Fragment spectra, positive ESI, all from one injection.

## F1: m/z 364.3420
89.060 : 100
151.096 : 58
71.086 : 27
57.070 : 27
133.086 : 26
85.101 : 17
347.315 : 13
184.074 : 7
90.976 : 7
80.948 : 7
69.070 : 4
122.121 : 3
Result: Tentatively 2-[2-(2-tetradecoxyethoxy)ethoxy]ethanol, CCCCCCCCCCCCCCOCCOCCOCCO or a related isomer (C20H42O4, [M+NH4]+). Class: Organooxygen compounds. It comes off at 8.8 min.
Candidates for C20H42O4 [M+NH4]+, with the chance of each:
- 2-[2-(2-tetradecoxyethoxy)ethoxy]ethanol, CCCCCCCCCCCCCCOCCOCCOCCO (0.69)
- not listed (0.31)
Peaks:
- 347.315: C20H43O4+ (NH3 lost)
- 151.096: C6H15O4+
- 85.101: C6H13+
- 71.086: C5H11+
- 57.070: C4H9+

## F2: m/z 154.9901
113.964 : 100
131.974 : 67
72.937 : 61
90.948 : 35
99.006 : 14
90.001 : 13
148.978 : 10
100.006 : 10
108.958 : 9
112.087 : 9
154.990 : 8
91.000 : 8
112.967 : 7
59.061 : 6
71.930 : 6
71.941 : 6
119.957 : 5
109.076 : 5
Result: Likely inorganic or metal-containing ion. It comes off at 8.6 min.

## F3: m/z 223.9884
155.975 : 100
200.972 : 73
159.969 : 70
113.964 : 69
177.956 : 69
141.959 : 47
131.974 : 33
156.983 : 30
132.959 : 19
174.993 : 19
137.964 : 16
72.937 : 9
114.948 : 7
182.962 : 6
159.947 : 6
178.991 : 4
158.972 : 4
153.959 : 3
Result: Likely inorganic or metal-containing ion. It comes off at 8.8 min.

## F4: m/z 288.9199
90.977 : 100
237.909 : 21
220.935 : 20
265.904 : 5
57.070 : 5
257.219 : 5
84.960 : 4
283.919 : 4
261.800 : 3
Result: Likely inorganic or metal-containing ion. It comes off at 8.6 min.

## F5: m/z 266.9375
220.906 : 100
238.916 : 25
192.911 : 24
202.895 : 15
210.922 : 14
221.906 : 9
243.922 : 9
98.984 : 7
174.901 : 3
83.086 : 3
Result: Likely inorganic or metal-containing ion. It comes off at 8.6 min.

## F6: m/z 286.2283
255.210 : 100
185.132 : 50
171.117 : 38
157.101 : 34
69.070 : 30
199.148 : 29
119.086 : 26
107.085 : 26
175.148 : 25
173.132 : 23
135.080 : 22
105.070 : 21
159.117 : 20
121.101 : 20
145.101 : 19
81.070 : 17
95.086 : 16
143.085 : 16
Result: Unknown. It comes off at 8.6 min.

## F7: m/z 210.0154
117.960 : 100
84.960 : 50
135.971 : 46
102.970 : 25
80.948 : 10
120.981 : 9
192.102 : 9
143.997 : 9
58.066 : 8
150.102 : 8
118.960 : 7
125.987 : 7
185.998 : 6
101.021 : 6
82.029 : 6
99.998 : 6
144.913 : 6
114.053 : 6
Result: Likely inorganic or metal-containing ion. It comes off at 8.8 min.

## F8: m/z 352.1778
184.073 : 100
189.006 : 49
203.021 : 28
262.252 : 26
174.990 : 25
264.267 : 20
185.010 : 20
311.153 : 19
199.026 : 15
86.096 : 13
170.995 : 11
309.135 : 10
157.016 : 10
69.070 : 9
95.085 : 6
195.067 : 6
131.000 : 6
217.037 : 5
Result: Unassigned. It comes off at 8.5 min.

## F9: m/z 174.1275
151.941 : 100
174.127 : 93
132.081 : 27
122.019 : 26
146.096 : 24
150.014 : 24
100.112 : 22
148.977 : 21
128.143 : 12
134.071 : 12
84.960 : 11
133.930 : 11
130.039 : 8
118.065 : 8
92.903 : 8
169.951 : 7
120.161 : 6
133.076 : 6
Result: Ion formula probably C12H16N+. This spectrum alone may not be enough to confirm it. It comes off at 8.6 min.

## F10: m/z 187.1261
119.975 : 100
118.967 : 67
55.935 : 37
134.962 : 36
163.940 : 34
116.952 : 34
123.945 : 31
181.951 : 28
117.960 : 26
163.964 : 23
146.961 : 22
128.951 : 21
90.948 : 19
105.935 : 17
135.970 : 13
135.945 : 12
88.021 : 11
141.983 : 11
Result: Likely inorganic or metal-containing ion. It comes off at 8.6 min.

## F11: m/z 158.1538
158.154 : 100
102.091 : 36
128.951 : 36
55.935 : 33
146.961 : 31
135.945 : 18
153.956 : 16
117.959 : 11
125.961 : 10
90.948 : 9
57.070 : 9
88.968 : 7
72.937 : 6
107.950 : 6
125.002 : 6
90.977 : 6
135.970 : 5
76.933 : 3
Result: Ion C9H20NO+, likely [M+H]+ of C9H19NO; structure open. Some main peaks are unassigned, so the spectrum may be mixed. It comes off at 8.7 min.

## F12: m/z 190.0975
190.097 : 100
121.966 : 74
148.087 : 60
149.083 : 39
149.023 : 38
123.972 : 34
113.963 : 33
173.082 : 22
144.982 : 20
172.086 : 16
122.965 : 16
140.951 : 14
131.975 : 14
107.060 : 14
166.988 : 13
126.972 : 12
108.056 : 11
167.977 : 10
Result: Ion formula C10H12N3O+; adduct and structure open. A better scan would help confirm this. It comes off at 8.6 min.

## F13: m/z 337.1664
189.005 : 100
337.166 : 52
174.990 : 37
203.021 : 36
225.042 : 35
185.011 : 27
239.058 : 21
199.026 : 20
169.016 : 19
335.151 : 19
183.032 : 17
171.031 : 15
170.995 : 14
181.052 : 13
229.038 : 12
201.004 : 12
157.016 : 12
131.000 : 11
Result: Likely metal adduct ion. It comes off at 8.7 min.

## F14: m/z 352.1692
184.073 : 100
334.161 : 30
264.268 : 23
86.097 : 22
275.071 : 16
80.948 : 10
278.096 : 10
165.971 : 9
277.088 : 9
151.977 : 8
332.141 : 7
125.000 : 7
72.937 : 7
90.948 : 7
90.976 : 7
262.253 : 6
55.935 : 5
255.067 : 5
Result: No annotation. It comes off at 8.7 min.

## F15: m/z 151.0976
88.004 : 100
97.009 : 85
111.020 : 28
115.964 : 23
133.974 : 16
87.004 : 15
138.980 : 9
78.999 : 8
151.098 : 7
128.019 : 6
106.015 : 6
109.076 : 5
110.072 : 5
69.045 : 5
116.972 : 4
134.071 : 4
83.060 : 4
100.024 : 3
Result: Ion formula probably C7H11N4+. This ion alone may not settle the call. Some main peaks are unassigned, so the spectrum may be mixed. It comes off at 8.7 min.

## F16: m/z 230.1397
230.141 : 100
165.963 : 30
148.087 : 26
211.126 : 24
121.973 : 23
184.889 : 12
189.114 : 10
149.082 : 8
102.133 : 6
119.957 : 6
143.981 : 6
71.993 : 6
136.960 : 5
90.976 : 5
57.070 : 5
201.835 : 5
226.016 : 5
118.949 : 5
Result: Ion formula probably C12H16N5+. This ion alone may not settle the call. It comes off at 8.7 min.

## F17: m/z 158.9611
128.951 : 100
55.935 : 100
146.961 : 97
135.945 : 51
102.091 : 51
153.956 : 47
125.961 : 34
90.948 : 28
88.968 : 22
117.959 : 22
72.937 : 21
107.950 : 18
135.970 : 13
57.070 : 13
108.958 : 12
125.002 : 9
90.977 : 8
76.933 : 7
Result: Likely inorganic or metal-containing ion. It comes off at 8.6 min.

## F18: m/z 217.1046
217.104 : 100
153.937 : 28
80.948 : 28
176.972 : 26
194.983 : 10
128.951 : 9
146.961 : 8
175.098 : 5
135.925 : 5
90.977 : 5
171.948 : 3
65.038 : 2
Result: Likely inorganic or metal-containing ion. It comes off at 8.8 min.

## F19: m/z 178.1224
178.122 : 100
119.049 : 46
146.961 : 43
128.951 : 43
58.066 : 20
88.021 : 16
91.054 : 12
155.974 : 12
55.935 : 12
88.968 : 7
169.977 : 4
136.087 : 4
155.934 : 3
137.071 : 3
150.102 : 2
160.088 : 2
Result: Ion formula C11H16NO+; adduct and structure open. It comes off at 8.5 min.

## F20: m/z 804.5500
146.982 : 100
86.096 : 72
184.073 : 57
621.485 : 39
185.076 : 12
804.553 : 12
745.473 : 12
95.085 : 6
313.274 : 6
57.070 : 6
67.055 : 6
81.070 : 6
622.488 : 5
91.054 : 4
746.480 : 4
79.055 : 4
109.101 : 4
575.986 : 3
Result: Ion C44H80NNaO8P+, likely [M+Na]+ of C44H80NO8P; structure open. Class: Glycerophospholipids. It comes off at 8.7 min.
Peaks:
- 804.553: precursor
- 313.274: C19H37O3+
- 146.982: C2H5NaO4P+
- 95.085: C7H11+
- 91.054: C7H7+
- 86.096: C5H12N+
- 81.070: C6H9+
- 67.055: C5H7+
- 57.070: C4H9+

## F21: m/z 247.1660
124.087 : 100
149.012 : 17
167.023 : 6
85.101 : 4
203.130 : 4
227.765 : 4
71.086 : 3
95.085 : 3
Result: Ion formula C12H19N6+; adduct and structure open. A better scan would help confirm this. It comes off at 8.6 min.
Peaks:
- 124.087: C6H10N3+
- 85.101: C6H13+

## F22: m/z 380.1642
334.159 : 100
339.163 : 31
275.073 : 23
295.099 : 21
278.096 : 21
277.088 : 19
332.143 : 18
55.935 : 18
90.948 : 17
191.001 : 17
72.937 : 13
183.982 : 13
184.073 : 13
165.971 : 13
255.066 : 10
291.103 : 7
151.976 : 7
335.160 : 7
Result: Likely iron adduct ion: FeC16H35NO3Cl+. It comes off at 8.7 min.

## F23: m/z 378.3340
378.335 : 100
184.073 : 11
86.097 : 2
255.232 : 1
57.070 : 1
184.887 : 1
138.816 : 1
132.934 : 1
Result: Unknown. It comes off at 8.5 min.

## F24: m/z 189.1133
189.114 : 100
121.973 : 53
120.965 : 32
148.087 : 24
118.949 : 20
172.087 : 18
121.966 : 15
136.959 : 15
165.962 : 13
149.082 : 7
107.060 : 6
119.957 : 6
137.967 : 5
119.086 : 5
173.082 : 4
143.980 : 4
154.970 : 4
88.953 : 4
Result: Likely inorganic or metal-containing ion. It comes off at 8.6 min.

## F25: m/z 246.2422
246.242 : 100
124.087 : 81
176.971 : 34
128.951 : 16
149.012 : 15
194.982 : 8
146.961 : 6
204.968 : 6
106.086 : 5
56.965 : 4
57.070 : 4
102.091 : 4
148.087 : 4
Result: Ion formula probably C14H32NO2+. A better scan would help confirm this. It comes off at 8.7 min.

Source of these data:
Species: Homo sapiens
MS platform: Q Exactive
Run details: material: serum (NIST SRM 1950); extract: 80% ethanol; dose: dilution factor 5; method: Kinetex 1.3 um C18
Dataset: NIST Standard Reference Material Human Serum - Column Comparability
Keywords: GNPS, NIST, Serum, Chromatography
Repository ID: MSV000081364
